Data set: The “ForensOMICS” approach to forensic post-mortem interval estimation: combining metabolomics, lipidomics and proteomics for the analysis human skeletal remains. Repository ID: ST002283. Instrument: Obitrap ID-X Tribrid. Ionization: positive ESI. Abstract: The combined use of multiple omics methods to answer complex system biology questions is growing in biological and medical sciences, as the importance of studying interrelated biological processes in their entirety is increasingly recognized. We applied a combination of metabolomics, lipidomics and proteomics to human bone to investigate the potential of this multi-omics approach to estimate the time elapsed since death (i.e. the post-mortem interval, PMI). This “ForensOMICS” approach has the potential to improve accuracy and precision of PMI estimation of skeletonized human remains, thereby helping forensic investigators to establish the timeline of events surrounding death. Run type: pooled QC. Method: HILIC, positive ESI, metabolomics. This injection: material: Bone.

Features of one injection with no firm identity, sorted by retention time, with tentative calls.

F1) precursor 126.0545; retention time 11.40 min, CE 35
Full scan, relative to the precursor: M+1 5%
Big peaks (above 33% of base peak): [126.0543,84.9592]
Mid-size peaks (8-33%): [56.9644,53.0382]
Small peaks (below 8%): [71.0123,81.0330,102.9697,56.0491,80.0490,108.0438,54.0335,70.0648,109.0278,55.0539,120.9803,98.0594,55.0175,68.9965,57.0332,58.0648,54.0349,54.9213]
Likely formula C6H7NO2 ([M+H]+, ion C6H8NO2+).

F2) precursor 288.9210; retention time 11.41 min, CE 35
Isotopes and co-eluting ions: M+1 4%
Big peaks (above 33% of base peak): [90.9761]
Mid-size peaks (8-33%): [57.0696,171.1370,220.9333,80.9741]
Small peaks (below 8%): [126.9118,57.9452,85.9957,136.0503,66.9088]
Formula: undetermined. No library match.

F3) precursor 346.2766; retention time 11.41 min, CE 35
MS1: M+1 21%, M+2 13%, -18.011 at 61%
Big peaks (above 33% of base peak): [93.0361 [C3H9OS+],304.2292 [C16H34NO2S+ (loss of C3H6)],75.0256 [C3H7S+],117.0724 [C6H13S+]]
Mid-size peaks (8-33%): [155.1010,241.1124,302.9277,94.8992,257.0175]
Best ion formula, uncertain: C19H40NO2S+. This scan alone may not settle the call.

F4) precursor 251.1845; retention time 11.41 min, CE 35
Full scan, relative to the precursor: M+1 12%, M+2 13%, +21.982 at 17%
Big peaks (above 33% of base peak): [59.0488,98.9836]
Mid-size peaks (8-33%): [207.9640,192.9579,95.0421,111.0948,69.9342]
Best ion formula, uncertain: C12H27O5+. Some main peaks are unassigned, so the spectrum may be mixed.

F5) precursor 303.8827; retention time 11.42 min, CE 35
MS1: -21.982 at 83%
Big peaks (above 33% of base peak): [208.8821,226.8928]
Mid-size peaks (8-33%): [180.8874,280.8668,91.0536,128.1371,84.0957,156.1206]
Likely inorganic or metal-containing ion.

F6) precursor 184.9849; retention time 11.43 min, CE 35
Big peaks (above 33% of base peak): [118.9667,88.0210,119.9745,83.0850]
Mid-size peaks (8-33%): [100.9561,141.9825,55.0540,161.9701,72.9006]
Likely inorganic or metal-containing ion.

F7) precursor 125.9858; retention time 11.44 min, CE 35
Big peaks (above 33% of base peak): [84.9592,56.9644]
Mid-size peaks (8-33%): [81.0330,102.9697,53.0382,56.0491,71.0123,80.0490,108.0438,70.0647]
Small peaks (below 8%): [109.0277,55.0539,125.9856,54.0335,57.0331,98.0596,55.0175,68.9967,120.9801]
Reads as calcium adduct ion (CaC3H4NO2+). The spectrum may be mixed.

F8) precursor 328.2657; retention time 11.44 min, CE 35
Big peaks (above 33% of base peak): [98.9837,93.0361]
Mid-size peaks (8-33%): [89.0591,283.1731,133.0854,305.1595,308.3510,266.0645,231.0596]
Best ion formula, uncertain: C19H38NOS+. Another ion of the same compound would help confirm this. Some main peaks are unassigned, so the spectrum may be mixed. The spectrum may be mixed.

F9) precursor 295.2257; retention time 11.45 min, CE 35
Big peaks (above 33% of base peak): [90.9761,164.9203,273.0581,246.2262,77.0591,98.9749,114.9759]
Best ion formula, uncertain: C18H31O3+. This scan alone may not settle the call. Some main peaks are unassigned, so the spectrum may be mixed. The spectrum may be mixed.

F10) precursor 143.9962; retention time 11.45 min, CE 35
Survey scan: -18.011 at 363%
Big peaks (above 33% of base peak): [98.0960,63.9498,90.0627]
Likely inorganic or metal-containing ion. This scan alone may not settle the call.

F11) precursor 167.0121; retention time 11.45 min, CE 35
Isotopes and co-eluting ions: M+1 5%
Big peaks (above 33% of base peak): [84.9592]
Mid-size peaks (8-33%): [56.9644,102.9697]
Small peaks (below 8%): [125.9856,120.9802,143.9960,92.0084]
Reads as calcium adduct ion (CaC5H7N2O2+).

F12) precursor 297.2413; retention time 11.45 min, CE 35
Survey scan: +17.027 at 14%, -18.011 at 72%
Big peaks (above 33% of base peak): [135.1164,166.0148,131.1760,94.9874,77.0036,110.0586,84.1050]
Best ion formula, uncertain: C18H33O3+. Some main peaks are unassigned, so the spectrum may be mixed.

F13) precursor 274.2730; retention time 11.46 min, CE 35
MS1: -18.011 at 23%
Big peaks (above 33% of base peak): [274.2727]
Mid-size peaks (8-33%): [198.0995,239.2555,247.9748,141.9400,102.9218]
Best ion formula, uncertain: C16H36NO2+. Some main peaks are unassigned, so the spectrum may be mixed.

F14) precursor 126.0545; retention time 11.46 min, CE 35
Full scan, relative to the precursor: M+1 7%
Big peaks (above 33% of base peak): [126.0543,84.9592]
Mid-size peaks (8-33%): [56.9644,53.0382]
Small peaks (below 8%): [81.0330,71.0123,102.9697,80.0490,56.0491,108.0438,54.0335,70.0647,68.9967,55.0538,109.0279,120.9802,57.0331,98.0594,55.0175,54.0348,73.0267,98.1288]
Likely formula C6H7NO2 ([M+H]+, ion C6H8NO2+).

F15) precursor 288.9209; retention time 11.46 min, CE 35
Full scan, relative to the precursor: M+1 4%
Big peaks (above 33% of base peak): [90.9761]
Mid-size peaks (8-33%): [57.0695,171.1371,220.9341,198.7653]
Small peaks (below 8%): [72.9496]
Formula: undetermined. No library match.

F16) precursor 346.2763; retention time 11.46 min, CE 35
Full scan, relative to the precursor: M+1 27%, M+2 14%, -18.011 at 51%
Big peaks (above 33% of base peak): [93.0361 [C3H9OS+],304.2287 [C16H34NO2S+ (loss of C3H6)],75.0256 [C3H7S+]]
Mid-size peaks (8-33%): [80.9474,117.0725 [C6H13S+],286.2170,244.1612,276.1105,71.0101,61.9249]
Best ion formula, uncertain: C19H40NO2S+. This scan alone may not settle the call.

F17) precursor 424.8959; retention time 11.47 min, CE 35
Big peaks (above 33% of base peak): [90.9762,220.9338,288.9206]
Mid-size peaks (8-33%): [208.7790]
Likely inorganic or metal-containing ion. This scan alone may not settle the call. The spectrum may be mixed.

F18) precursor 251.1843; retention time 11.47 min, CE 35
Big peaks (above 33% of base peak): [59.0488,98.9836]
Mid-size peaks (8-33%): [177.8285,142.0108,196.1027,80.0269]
Composition C12H27O5+; not identified further. This scan alone may not settle the call. The spectrum may be mixed.

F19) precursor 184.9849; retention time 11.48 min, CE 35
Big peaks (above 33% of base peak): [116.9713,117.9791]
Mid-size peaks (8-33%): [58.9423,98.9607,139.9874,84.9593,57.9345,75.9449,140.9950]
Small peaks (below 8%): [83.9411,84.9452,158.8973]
Likely inorganic or metal-containing ion.

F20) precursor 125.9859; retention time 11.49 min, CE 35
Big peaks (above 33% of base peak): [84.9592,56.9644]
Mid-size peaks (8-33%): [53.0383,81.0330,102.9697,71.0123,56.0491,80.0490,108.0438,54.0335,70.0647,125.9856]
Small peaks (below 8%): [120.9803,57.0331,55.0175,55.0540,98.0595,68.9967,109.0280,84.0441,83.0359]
Reads as calcium adduct ion (CaC3H4NO2+). The spectrum may be mixed.

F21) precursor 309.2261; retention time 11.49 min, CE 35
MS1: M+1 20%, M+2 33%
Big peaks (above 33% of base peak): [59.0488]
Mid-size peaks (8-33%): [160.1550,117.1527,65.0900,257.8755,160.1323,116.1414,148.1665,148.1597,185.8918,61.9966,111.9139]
Best ion formula, uncertain: C15H33O6+. This scan alone may not settle the call. Some main peaks are unassigned, so the spectrum may be mixed.

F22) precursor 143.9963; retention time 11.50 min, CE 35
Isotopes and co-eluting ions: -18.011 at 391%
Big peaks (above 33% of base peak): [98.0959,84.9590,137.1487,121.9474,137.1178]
Likely inorganic or metal-containing ion. This scan alone may not settle the call.
